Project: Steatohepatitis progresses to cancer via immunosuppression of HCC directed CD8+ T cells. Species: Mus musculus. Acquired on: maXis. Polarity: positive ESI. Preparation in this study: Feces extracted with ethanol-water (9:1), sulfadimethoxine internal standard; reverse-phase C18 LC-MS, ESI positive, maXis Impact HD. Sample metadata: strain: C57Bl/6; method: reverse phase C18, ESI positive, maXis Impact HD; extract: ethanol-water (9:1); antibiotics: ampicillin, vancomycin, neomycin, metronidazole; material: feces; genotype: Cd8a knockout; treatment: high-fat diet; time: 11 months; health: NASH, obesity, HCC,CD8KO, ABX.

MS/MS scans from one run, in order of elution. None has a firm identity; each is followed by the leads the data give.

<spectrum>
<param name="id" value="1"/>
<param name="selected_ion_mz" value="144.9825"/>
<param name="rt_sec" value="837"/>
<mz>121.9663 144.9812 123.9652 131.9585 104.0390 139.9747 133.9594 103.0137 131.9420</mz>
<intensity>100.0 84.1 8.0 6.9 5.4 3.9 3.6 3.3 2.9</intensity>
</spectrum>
Tentative composition C5H2N2NaS+. This scan alone may not settle the call. Some main peaks are unassigned, so the spectrum may be mixed.

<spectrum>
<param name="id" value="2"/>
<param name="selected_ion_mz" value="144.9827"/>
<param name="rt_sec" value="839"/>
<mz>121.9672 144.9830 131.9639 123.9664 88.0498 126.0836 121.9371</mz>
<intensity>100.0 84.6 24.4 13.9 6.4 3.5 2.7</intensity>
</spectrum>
Tentative composition C5H2N2NaS+. This scan alone may not settle the call. Some main peaks are unassigned, so the spectrum may be mixed.

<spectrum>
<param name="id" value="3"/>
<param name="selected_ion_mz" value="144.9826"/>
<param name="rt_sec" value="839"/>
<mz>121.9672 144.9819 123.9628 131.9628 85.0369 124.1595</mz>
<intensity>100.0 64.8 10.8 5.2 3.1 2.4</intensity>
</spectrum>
Tentative composition C5H2N2NaS+. This scan alone may not settle the call. Some main peaks are unassigned, so the spectrum may be mixed.

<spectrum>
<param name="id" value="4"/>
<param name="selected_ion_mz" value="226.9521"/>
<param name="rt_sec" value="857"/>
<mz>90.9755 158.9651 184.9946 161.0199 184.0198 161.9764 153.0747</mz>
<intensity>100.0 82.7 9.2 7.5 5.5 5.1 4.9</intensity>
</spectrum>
Reads as salt cluster ion (C3HO4F3Na3+). This scan alone may not settle the call. Confidence 0.95.

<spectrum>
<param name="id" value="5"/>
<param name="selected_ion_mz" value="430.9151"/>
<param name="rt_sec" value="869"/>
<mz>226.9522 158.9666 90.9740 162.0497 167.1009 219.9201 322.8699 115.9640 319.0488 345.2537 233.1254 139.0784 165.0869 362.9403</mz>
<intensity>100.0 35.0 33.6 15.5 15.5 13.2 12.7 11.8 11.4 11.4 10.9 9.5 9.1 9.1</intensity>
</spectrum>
Likely inorganic or metal-containing ion. This scan alone may not settle the call. Confidence 0.73.

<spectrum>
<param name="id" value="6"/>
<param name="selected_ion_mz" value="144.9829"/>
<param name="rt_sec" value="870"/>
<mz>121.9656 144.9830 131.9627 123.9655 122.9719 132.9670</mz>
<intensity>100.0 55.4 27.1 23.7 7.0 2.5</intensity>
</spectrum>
Tentative composition C5H2N2NaS+. This scan alone may not settle the call. Some main peaks are unassigned, so the spectrum may be mixed.

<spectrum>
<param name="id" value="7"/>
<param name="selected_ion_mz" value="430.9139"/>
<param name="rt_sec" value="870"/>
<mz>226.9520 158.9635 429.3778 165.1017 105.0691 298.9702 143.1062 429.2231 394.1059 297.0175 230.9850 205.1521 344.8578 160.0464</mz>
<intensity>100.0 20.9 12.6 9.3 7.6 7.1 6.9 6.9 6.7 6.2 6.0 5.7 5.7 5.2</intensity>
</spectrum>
Likely inorganic or metal-containing ion. This scan alone may not settle the call. Confidence 0.74.

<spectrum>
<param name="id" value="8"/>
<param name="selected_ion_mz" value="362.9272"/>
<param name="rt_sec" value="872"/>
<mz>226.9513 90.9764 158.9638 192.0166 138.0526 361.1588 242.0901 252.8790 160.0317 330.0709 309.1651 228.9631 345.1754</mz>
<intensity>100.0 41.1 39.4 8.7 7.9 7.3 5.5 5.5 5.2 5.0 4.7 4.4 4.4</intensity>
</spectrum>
Likely inorganic or metal-containing ion. Confidence 0.80.

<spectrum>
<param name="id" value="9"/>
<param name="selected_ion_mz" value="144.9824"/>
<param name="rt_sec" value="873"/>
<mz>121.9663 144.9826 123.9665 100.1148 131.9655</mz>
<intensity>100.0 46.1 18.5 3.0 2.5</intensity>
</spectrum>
Tentative composition C5H2N2NaS+. This scan alone may not settle the call. Some main peaks are unassigned, so the spectrum may be mixed.

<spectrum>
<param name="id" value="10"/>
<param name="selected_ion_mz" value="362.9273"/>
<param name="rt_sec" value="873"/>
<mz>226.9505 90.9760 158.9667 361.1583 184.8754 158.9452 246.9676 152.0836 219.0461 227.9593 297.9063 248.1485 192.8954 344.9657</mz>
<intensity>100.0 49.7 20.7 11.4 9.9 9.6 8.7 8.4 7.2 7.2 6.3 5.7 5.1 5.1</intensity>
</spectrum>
Likely inorganic or metal-containing ion. Confidence 0.80.

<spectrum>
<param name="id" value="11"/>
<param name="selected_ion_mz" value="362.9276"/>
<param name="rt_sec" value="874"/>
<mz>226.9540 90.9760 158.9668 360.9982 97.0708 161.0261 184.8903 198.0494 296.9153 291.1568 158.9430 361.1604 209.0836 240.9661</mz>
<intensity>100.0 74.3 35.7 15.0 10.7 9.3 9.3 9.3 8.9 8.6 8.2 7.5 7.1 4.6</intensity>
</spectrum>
Likely inorganic or metal-containing ion. Confidence 0.80.

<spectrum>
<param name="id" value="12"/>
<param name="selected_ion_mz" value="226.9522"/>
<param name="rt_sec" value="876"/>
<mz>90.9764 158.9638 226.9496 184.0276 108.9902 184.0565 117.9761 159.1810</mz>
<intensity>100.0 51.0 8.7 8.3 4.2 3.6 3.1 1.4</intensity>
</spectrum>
Reads as salt cluster ion (C3HO4F3Na3+). This scan alone may not settle the call. Confidence 0.95.

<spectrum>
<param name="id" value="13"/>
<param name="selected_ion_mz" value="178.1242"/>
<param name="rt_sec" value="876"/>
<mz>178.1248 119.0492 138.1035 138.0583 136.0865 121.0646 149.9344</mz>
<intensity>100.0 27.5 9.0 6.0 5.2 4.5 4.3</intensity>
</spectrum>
Formula candidates: C11H16NO+ (score 0.34, explains 74%). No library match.

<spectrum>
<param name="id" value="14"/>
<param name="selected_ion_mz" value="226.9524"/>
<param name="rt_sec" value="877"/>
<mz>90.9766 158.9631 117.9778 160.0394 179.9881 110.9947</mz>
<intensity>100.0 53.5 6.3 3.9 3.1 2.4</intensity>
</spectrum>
Reads as salt cluster ion (C3HO4F3Na3+). Confidence 0.97.

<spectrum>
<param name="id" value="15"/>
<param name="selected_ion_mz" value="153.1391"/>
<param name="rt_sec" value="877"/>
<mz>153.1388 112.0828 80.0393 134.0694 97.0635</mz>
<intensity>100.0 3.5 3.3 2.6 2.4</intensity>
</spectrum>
Tentative composition C9H17N2+. This scan alone may not settle the call.
